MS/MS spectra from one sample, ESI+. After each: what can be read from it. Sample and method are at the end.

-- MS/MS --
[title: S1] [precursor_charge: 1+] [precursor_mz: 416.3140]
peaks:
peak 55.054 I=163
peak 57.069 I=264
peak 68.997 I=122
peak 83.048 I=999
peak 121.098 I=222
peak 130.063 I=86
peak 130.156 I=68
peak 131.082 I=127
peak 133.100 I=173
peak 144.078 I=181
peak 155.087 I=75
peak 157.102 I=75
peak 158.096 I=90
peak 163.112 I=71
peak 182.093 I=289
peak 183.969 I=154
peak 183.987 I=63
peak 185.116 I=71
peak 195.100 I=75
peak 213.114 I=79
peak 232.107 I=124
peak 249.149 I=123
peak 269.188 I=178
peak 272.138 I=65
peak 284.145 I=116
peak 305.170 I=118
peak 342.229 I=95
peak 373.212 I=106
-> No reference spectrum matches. Formula: undetermined. Fragments with one fitting formula: 163.112 C11H15O+, 158.096 C11H12N+, 157.102 C12H13+, 55.054 C4H7+. Eluted at 11.5 min.

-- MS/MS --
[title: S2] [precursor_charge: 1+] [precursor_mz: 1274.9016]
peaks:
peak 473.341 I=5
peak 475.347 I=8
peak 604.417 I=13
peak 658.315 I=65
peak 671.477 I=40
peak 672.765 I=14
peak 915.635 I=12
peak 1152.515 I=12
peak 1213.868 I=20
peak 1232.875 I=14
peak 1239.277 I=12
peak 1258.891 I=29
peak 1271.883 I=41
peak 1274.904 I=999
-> Tentative composition C66H120N11O13+. A better scan would help confirm this. Eluted at 11.4 min.

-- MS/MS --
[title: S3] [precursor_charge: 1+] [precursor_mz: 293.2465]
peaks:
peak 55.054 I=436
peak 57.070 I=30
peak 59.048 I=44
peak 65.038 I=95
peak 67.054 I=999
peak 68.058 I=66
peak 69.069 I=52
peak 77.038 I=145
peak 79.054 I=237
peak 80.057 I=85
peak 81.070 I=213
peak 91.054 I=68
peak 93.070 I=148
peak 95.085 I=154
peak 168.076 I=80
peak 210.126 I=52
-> A weak lead: FA 18:3 methyl ester, C19H32O2, [M+H]+. Eluted at 11.4 min.
Assigned peaks: 95.085 C7H11+; 93.070 C7H9+; 91.054 C7H7+; 81.070 C6H9+; 79.054 C6H7+; 77.038 C6H5+; 69.069 C5H9+; 67.054 C5H7+; 65.038 C5H5+; 55.054 C4H7+

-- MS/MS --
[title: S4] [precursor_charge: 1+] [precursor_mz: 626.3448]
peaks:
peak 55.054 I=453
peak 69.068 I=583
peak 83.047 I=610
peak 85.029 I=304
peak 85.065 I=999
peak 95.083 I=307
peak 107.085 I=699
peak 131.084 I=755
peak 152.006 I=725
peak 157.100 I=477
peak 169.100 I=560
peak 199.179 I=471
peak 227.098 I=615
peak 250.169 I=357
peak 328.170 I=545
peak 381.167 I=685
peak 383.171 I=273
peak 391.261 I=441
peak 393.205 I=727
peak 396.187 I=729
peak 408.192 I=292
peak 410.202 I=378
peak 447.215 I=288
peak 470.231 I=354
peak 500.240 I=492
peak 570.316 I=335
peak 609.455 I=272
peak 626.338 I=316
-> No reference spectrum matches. Formula: undetermined. Fragments with one fitting formula: 107.085 C8H11+, 85.065 C5H9O+, 85.029 C4H5O2+, 55.054 C4H7+. Eluted at 11.5 min.

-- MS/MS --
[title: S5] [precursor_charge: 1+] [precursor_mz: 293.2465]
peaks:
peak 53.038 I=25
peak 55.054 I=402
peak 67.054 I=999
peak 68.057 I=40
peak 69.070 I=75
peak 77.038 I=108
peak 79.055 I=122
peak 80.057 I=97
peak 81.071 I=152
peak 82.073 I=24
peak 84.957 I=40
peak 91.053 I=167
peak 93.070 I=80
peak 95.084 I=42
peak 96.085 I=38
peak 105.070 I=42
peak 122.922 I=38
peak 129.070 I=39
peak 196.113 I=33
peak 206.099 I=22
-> A weak lead: FA 18:3 methyl ester, C19H32O2, [M+H]+. Eluted at 11.5 min.
Assigned peaks: 105.070 C8H9+; 95.084 C7H11+; 93.070 C7H9+; 91.053 C7H7+; 81.071 C6H9+; 79.055 C6H7+; 77.038 C6H5+; 69.070 C5H9+; 67.054 C5H7+; 55.054 C4H7+

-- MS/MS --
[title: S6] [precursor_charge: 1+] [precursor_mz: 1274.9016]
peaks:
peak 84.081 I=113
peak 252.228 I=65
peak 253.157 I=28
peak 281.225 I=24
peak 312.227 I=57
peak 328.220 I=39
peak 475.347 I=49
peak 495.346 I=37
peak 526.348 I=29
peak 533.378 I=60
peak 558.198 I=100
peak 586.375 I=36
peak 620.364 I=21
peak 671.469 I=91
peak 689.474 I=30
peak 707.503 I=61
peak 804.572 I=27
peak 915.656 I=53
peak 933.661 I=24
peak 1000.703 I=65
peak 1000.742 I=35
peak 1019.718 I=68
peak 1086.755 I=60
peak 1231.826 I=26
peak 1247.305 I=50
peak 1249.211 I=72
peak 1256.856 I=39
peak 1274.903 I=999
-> Tentative composition C66H120N11O13+. A better scan would help confirm this. Eluted at 11.4 min.

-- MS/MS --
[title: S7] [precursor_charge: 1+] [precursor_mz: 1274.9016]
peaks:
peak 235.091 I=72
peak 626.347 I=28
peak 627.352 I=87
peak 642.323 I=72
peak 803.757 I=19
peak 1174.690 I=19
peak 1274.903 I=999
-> Tentative composition C66H120N11O13+. A better scan would help confirm this. Eluted at 11.4 min.

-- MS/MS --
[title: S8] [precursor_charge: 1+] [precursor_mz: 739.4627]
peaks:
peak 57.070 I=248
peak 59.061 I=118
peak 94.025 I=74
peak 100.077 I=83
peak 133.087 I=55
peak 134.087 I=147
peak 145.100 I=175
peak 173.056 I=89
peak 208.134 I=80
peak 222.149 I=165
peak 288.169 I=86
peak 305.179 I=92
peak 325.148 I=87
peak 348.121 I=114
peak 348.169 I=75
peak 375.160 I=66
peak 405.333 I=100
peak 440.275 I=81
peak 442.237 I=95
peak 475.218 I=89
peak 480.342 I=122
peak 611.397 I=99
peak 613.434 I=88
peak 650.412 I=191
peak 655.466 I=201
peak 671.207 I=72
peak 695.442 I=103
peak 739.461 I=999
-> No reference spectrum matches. Formula: undetermined. Fragments with one fitting formula: 145.100 C11H13+, 59.061 C2H7N2+, 57.070 C4H9+. Eluted at 11.5 min.

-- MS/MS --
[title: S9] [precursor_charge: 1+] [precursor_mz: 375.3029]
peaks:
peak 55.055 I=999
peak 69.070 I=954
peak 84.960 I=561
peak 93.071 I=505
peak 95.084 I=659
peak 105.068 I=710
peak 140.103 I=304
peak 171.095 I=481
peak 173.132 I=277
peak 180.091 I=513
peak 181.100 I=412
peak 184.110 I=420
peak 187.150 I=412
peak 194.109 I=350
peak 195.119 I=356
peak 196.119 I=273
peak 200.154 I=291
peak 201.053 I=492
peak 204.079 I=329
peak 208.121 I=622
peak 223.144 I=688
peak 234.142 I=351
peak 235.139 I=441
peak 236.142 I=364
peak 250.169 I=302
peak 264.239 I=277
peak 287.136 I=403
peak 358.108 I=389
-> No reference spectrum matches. Formula: undetermined. Fragments with one fitting formula: 173.132 C13H17+, 93.071 C7H9+, 69.070 C5H9+, 55.055 C4H7+. Eluted at 11.5 min.

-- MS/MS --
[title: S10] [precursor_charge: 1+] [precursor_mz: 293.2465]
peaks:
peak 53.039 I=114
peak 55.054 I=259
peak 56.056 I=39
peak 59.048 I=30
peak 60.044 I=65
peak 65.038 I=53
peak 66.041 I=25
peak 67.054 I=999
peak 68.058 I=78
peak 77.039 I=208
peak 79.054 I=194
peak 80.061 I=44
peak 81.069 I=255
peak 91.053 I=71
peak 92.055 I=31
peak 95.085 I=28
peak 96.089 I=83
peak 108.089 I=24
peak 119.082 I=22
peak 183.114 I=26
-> A weak lead: FA 18:3 methyl ester, C19H32O2, [M+H]+. Eluted at 11.5 min.
Assigned peaks: 91.053 C7H7+; 81.069 C6H9+; 79.054 C6H7+; 77.039 C6H5+; 67.054 C5H7+; 65.038 C5H5+; 55.054 C4H7+; 53.039 C4H5+

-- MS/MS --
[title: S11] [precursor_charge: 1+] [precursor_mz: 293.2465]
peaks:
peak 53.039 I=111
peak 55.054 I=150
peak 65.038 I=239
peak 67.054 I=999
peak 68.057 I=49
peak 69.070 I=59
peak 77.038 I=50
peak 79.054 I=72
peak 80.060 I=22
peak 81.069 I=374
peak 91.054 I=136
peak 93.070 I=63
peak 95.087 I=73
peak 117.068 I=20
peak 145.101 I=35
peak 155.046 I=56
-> A weak lead: FA 18:3 methyl ester, C19H32O2, [M+H]+. Eluted at 11.5 min.
Assigned peaks: 93.070 C7H9+; 91.054 C7H7+; 81.069 C6H9+; 79.054 C6H7+; 77.038 C6H5+; 69.070 C5H9+; 67.054 C5H7+; 65.038 C5H5+; 55.054 C4H7+; 53.039 C4H5+

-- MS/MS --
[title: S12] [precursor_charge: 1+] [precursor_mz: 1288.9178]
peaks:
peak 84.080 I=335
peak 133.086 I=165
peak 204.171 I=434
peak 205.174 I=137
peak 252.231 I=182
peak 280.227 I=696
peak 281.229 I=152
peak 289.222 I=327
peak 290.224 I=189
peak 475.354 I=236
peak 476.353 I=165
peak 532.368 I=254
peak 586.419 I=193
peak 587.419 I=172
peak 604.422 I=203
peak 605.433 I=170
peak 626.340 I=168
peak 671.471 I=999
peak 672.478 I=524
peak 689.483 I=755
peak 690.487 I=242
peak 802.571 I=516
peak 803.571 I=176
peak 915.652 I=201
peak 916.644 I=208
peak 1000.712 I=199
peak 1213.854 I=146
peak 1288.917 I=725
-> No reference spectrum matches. Formula: undetermined. Fragments with one fitting formula: 133.086 C6H13O3+, 84.080 C5H10N+. Often a marker: 133.086 (polyethylene glycol unit), 84.080 (lysine or pipecolate immonium); isomers are possible. Eluted at 11.4 min.

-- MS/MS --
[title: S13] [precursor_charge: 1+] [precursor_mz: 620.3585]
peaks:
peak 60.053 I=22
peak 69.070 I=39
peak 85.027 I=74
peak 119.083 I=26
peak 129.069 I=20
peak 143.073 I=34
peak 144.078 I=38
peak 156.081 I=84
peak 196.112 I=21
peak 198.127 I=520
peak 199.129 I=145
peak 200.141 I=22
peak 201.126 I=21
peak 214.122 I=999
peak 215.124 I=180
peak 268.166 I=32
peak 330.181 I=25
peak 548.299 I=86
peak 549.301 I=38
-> Tentative composition C37H50NO7+. Eluted at 11.5 min.
Assigned peaks: 548.299 C33H42NO6+ (C4H8O lost); 214.122 C14H16NO+; 198.127 C14H16N+; 156.081 C11H10N+

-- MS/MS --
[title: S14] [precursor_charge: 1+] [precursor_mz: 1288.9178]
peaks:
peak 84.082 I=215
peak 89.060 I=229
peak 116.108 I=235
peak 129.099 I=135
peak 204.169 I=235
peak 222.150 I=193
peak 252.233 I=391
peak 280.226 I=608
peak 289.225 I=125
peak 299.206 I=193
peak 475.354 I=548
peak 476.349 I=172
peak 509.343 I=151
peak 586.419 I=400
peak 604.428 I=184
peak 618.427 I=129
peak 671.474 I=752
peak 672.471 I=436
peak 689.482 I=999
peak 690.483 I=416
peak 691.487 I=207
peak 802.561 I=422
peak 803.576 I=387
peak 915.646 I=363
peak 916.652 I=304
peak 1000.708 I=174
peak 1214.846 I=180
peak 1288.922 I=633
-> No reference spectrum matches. Formula: undetermined. Fragments with one fitting formula: 116.108 C6H14NO+, 89.060 C4H9O2+. Often a marker: 89.060 (polyethylene glycol unit); isomers are possible. Eluted at 11.4 min.

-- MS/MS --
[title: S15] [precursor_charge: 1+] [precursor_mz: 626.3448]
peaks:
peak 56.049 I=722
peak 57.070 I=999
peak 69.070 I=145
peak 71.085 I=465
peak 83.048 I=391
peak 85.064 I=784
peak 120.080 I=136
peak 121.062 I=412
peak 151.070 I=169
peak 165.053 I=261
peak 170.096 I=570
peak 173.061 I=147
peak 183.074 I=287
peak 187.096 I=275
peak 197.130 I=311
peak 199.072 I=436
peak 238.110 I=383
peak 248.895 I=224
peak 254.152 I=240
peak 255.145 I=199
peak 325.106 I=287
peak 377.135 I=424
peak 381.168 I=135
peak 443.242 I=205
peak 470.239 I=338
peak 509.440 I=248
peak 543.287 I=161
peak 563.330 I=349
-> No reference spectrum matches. Formula: undetermined. Fragments with one fitting formula: 170.096 C12H12N+, 71.085 C5H11+, 69.070 C5H9+, 57.070 C4H9+, 56.049 C3H6N+. Eluted at 11.5 min.

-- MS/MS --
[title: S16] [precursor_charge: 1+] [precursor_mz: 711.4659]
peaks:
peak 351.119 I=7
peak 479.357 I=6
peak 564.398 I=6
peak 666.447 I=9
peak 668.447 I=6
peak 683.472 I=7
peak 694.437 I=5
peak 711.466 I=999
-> Tentative composition C38H64N4NaO7+. Eluted at 11.5 min.
Assigned peaks: 711.466 C38H64N4NaO7+ precursor; 694.437 C38H61N3NaO7+ (NH3 lost); 683.472 C37H64N4NaO6+ (CO lost); 666.447 C37H61N3NaO6+ (CH3NO lost)

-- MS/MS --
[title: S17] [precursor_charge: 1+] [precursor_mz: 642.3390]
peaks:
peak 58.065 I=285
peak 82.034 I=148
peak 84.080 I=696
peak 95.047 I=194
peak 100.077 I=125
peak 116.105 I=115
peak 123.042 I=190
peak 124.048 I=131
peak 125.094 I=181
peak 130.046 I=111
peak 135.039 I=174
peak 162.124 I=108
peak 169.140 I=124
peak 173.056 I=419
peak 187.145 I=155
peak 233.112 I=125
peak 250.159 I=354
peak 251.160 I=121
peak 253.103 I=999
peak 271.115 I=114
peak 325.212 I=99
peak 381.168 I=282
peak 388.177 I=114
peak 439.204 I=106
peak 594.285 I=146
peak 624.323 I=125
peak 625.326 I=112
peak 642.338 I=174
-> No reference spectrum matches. Formula: undetermined. Fragments with one fitting formula: 84.080 C5H10N+, 58.065 C3H8N+. Often a marker: 84.080 (lysine or pipecolate immonium); isomers are possible. Eluted at 11.4 min.

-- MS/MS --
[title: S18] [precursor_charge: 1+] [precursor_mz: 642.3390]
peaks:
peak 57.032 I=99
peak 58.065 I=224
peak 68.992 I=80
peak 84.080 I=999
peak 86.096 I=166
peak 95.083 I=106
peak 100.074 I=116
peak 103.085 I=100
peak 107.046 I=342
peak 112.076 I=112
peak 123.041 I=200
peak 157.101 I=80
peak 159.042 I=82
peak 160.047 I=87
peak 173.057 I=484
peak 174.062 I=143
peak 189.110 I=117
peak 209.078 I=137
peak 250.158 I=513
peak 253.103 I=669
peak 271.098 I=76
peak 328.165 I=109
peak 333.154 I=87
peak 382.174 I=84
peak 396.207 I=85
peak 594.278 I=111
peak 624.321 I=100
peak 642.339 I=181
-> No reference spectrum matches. Formula: undetermined. Fragments with one fitting formula: 157.101 C12H13+, 112.076 C6H10NO+, 103.085 C4H11N2O+, 86.096 C5H12N+, 84.080 C5H10N+, 58.065 C3H8N+. Often a marker: 86.096 (leucine or isoleucine immonium), 84.080 (lysine or pipecolate immonium); isomers are possible. Eluted at 11.4 min.

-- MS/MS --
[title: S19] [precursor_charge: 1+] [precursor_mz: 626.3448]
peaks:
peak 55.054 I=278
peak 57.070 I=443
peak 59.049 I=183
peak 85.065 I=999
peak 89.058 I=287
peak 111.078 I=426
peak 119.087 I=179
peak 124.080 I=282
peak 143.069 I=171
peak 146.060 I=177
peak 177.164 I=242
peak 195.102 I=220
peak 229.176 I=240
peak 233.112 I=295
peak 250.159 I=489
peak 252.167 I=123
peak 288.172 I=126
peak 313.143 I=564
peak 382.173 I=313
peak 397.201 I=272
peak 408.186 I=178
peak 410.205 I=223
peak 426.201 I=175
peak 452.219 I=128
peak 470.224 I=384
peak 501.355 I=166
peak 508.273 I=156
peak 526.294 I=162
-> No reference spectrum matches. Formula: undetermined. Fragments with one fitting formula: 59.049 C3H7O+, 57.070 C4H9+, 55.054 C4H7+. Eluted at 11.4 min.

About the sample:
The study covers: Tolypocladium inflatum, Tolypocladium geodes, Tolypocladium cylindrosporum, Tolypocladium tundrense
MS platform: 6545 Q-TOF LC/MS
Study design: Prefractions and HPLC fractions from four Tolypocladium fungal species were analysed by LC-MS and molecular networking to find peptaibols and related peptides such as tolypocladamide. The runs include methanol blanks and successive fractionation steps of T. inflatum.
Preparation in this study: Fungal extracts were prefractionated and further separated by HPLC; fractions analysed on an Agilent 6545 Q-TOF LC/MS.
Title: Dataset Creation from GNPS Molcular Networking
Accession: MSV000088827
